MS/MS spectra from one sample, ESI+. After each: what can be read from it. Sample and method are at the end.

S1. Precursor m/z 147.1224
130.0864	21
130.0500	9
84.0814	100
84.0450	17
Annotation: No annotation.

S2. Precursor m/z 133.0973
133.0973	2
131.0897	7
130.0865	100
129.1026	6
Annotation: Composition C5H13N2O2+; not identified further. This scan alone may not settle the call. Some main peaks are unassigned, so the spectrum may be mixed.

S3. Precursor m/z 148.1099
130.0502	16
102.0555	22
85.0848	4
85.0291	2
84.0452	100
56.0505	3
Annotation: Fragments with one fitting formula: 102.0555 C4H8NO2+.

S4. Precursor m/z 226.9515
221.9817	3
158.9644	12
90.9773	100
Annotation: Reads as inorganic or metal-containing ion.

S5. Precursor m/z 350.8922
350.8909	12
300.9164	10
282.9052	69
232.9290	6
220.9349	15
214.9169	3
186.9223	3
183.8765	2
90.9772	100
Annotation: Reads as inorganic or metal-containing ion.

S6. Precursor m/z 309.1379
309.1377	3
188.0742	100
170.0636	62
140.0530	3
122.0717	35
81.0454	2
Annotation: Likely Cc1ncc(C[n+]2c(CCO)sc(CCO)c2C)c(N)n1 (C14H21N4O2S, [M]+).
Peak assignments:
122.0717: C6H8N3+ (*Cc1cnc(C)nc1N)
170.0636: C8H12NOS+ (C6H9N3O lost)
188.0742: C8H14NO2S+ (C6H7N3 lost)
309.1377: precursor
Candidates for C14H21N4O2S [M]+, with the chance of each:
0.75 Cc1ncc(C[n+]2c(CCO)sc(CCO)c2C)c(N)n1
0.25 something else

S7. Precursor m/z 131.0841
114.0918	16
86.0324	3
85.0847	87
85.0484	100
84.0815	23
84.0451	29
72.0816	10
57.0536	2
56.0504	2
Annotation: Fragments with one fitting formula: 84.0815 C5H10N+, 84.0451 C4H6NO+, 72.0816 C4H10N+. Possible markers: 84.0815 (lysine or pipecolate immonium), 84.0451 (glutamate or glutamine fragment).

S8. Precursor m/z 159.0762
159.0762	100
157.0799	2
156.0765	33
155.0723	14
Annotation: Ion formula probably C6H11N2O3+.

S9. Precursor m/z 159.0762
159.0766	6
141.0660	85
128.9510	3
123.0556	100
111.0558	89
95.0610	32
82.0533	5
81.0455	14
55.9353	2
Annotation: Likely 1-(1H-imidazol-4-yl)propane-1,2,3-triol, OCC(O)C(O)c1c[nH]cn1 (C6H10N2O3, [M+H]+).
Peak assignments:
81.0455: C4H5N2+ (C2H6O3 lost)
95.0610: C5H7N2+ (CH2O2 + H2O lost)
111.0558: C5H7N2O+ (CH4O2 lost)
123.0556: C6H7N2O+ (2 H2O lost)
141.0660: C6H9N2O2+ (H2O lost)
159.0766: precursor
Candidates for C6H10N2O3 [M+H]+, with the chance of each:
0.75 1-(1H-imidazol-4-yl)propane-1,2,3-triol, OCC(O)C(O)c1c[nH]cn1
0.25 something else

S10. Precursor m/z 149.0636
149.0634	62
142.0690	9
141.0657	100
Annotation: Ion formula probably C5H10NO4+. The selected precursor is its M+1 isotope peak.

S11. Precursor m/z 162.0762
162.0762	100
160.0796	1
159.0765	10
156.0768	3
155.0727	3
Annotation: Composition C6H12NO4+; not identified further.

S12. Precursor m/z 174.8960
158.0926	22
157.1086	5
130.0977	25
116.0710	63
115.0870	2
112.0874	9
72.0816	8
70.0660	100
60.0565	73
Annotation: No annotation.

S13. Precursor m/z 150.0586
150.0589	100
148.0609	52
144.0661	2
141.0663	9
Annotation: Composition C5H12NO2S+; not identified further. This scan alone may not settle the call.

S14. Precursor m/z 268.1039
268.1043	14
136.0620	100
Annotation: Likely formula C10H13N5O4 ([M+H]+, ion C10H14N5O4+). This scan alone may not settle the call.
Peak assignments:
136.0620: C5H6N5+ (C5H8O4 lost)
268.1043: precursor
Candidates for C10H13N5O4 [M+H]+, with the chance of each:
0.26 Adenosine, Nc1ncnc2c1ncn2C1OC(CO)C(O)C1O
0.03 2-(6-aminopurin-9-yl)-5-methoxyoxolane-3,4-diol, COC1OC(n2cnc3c(N)ncnc32)C(O)C1O
0.03 2-(hydroxymethyl)-5-(2-imino-1H-purin-9-yl)oxolane-3,4-diol, N=c1nc2c(c[nH]1)ncn2C1OC(CO)C(O)C1O
0.68 something else

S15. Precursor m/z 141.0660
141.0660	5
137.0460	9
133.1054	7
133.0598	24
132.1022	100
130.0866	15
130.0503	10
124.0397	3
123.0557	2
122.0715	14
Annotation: Likely formula C6H8N2O2 ([M+H]+, ion C6H9N2O2+). Some main peaks are unassigned, so the spectrum may be mixed.
